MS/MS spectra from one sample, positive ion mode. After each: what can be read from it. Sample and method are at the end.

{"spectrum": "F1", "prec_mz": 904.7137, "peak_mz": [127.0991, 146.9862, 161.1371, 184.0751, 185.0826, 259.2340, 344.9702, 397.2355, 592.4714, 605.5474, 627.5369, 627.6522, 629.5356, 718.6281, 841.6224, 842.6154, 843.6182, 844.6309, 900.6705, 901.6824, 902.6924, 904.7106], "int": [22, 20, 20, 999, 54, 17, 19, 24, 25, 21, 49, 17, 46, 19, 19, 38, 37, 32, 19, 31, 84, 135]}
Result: Likely formula C54H98NO7P ([M+H]+, ion C54H99NO7P+). Class: Glycerophospholipids. Confidence 0.86. RT = 552 s

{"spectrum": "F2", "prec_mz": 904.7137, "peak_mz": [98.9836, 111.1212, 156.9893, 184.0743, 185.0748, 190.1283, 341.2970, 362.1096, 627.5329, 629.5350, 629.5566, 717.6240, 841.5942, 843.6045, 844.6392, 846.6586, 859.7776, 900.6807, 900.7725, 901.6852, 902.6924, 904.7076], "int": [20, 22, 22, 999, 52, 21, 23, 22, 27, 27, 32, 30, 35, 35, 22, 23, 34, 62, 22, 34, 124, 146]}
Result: Likely formula C54H98NO7P ([M+H]+, ion C54H99NO7P+). Class: Glycerophospholipids. Confidence 0.86. RT = 553 s

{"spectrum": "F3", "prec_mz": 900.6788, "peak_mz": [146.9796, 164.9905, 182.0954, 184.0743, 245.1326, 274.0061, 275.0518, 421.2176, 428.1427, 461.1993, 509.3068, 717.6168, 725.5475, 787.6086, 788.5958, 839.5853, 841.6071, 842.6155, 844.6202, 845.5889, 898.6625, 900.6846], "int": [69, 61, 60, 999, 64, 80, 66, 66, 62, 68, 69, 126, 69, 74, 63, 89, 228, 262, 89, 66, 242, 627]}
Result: Mass differences fit C3H9N to 841.6071. A weak lead: PC O-46:8, C54H94NO7P, [M+H]+. A better scan would help confirm this. Confidence 0.69. RT = 553 s

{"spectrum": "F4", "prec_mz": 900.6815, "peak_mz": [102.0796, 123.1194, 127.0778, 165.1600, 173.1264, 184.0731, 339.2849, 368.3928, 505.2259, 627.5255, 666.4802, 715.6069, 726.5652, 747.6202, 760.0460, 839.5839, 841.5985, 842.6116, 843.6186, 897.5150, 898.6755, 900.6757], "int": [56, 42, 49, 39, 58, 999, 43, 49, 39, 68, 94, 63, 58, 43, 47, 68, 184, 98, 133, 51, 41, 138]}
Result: Tentative composition C54H95NO7P+. Class: Glycerophospholipids. Confidence 0.65. RT = 554 s

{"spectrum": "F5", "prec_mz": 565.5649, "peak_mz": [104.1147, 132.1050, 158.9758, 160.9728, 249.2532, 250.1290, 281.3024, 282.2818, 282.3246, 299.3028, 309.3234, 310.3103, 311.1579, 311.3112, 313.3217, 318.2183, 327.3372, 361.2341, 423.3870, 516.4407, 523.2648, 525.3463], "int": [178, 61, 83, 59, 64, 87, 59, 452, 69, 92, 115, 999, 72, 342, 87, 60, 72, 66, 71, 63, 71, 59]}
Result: Composition C36H73N2O2+; not identified further. A better scan would help confirm this. RT = 555 s

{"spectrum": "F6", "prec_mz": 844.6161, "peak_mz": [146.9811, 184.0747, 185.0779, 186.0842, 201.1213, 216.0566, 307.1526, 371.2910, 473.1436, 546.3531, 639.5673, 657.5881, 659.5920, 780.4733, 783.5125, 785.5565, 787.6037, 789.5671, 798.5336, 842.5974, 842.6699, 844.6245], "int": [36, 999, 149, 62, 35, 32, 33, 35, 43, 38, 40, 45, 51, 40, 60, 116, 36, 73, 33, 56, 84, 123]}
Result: Tentative composition C48H88NNaO7P+. Confidence 0.52. RT = 555 s

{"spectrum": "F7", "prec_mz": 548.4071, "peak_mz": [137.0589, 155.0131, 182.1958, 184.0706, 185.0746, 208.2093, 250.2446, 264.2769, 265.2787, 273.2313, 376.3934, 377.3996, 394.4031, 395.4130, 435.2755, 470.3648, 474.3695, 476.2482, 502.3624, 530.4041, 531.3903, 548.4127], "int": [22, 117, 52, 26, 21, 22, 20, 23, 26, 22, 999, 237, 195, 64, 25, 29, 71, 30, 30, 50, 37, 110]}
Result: Probably LPE O-24:2, C29H58NO6P, as [M+H]+. Confidence 0.80. RT = 557 s

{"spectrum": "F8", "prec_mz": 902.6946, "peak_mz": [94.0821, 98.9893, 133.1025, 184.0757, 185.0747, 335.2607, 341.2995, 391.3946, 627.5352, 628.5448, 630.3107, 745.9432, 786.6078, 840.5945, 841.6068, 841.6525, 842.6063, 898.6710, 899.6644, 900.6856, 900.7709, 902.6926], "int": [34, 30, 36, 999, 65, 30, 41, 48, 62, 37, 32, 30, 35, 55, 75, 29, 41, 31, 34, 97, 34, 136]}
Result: Tentative composition C54H97NO7P+. Confidence 0.58. RT = 557 s

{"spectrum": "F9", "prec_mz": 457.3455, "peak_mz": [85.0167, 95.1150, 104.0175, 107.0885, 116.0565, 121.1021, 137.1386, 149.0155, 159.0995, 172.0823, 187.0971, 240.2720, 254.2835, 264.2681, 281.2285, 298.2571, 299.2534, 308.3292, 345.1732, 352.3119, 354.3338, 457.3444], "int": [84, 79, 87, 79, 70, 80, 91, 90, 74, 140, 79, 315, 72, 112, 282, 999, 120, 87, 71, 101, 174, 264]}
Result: Likely formula C25H48N2O3S ([M+H]+, ion C25H49N2O3S+). Class: Carboxylic acids and derivatives. A better scan would help confirm this. Confidence 0.90. RT = 557 s

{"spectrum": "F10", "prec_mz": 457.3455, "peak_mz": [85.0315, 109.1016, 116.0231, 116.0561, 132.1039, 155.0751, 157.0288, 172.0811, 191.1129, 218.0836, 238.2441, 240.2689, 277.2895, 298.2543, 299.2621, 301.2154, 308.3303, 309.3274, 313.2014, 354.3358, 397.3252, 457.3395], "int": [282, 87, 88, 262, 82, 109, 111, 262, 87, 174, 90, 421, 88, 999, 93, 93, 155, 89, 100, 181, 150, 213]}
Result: Mass differences fit C2H4O2 to 397.3252. Likely formula C25H48N2O3S ([M+H]+, ion C25H49N2O3S+). Class: Carboxylic acids and derivatives. A better scan would help confirm this. Confidence 0.90. RT = 559 s

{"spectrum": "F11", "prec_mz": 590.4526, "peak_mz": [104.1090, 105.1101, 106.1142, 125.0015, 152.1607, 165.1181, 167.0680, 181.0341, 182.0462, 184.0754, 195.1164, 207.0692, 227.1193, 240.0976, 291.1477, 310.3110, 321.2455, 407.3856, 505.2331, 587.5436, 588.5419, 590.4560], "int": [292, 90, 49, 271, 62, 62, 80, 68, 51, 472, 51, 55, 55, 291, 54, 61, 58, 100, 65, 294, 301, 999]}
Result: A weak lead: LPC O-24:2, C32H64NO6P, [M+H]+. RT = 560 s

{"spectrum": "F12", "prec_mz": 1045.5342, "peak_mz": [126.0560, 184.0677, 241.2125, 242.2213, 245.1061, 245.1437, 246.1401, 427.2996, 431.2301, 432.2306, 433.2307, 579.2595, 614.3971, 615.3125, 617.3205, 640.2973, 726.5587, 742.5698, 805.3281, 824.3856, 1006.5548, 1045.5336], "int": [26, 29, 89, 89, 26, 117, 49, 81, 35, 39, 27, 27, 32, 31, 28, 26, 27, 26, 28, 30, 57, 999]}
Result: Fragments with one fitting formula: 126.0560 C6H8NO2+. No formula scored well. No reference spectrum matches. RT = 561 s

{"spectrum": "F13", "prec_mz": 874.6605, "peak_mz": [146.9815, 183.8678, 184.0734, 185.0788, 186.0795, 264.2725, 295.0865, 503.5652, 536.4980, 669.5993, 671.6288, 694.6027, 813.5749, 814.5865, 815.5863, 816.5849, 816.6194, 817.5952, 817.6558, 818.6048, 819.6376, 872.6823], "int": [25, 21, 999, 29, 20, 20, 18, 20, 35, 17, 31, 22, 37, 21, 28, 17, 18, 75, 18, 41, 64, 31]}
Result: Probably PC O-44:7, C52H92NO7P, as [M+H]+. A better scan would help confirm this. Confidence 0.71. RT = 561 s

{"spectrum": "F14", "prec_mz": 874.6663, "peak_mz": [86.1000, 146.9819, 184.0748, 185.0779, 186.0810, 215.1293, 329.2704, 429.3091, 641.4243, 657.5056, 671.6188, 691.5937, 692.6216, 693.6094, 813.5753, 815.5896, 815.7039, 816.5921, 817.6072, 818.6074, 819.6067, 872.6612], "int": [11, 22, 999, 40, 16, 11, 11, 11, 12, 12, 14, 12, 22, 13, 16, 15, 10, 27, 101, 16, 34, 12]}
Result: Probably PC O-44:7, C52H92NO7P, as [M+H]+. A better scan would help confirm this. Confidence 0.73. RT = 562 s

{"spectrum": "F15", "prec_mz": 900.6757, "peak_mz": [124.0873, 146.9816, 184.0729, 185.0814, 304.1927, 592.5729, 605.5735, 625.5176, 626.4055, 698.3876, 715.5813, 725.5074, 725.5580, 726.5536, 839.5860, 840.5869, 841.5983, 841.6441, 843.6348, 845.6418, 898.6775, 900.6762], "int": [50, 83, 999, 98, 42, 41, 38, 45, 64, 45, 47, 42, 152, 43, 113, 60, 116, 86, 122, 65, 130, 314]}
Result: Tentative composition C54H95NO7P+. A better scan would help confirm this. Confidence 0.65. RT = 563 s

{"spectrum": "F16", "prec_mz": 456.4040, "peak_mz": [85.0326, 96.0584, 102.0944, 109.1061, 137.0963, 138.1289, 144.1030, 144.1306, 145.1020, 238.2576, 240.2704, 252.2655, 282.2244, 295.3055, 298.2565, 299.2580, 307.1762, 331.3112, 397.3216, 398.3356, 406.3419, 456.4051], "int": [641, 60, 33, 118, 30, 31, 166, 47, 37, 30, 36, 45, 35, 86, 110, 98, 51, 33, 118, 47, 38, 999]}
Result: Composition C27H54NO4+; not identified further. RT = 564 s

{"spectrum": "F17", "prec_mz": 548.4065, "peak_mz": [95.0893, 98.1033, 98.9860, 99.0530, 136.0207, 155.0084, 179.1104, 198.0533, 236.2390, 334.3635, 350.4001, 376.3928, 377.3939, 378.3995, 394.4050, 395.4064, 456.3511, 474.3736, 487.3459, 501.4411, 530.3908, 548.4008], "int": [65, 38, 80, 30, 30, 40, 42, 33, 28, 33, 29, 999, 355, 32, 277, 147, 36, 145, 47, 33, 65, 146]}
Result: Probably LPE O-24:2, C29H58NO6P, as [M+H]+. Confidence 0.79. RT = 564 s

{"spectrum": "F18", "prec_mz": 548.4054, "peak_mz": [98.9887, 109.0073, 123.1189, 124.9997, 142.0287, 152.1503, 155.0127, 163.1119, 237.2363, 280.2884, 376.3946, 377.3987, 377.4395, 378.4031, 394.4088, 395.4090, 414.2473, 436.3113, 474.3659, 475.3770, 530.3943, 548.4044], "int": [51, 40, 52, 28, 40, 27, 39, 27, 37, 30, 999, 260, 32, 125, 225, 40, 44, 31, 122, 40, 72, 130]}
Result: Probably LPE O-24:2, C29H58NO6P, as [M+H]+. Confidence 0.79. RT = 565 s

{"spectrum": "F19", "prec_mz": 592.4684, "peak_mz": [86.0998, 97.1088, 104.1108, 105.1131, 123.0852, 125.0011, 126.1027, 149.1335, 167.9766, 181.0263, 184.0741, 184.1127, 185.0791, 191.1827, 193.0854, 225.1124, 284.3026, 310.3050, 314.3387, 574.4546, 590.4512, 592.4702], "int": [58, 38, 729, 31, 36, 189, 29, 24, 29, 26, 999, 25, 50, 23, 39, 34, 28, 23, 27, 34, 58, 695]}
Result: Probably LPC O-24:1, C32H66NO6P, as [M+H]+. A better scan would help confirm this. Confidence 0.75. RT = 565 s

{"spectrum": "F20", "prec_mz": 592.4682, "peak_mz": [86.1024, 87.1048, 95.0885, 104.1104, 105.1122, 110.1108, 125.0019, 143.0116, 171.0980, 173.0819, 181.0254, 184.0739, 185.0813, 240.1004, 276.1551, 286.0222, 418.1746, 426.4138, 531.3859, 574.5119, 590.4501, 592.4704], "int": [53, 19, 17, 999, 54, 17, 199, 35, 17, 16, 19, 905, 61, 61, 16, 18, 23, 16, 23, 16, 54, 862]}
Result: Composition C32H67NO6P+; not identified further. Class: Glycerophospholipids. A better scan would help confirm this. Confidence 0.96. RT = 567 s

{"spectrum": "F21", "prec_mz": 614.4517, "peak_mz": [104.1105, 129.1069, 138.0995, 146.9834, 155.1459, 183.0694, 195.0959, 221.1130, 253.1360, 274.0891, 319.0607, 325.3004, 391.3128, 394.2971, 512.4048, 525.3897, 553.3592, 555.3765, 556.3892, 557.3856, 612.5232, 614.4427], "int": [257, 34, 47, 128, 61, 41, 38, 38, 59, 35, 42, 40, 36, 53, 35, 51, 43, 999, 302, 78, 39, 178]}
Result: Mass differences fit C3H9N to 555.3765. A weak lead: LPC O-24:1, C32H66NO6P, [M+Na]+. A better scan would help confirm this. Confidence 0.60. RT = 567 s

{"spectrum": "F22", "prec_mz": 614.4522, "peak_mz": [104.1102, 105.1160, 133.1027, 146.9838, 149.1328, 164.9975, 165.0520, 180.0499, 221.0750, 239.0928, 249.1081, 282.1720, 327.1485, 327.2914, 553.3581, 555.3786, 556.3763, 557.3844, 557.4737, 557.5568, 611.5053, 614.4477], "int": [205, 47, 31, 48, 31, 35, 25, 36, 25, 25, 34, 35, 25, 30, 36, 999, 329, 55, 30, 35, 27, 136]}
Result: Mass differences fit C3H9N to 555.3786. A weak lead: LPC O-24:1, C32H66NO6P, [M+Na]+. A better scan would help confirm this. Confidence 0.60. RT = 568 s

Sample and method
Sample origin: Homo sapiens
MS platform: maXis
Study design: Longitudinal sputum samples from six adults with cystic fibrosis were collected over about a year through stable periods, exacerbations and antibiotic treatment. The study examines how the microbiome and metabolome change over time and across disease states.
Clinical group: cystic fibrosis
Material: sputum
Method: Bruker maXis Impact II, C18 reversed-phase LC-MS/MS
Extract: ethyl acetate and methanol
Title: Longitudinal CF Sputum Samples
Accession: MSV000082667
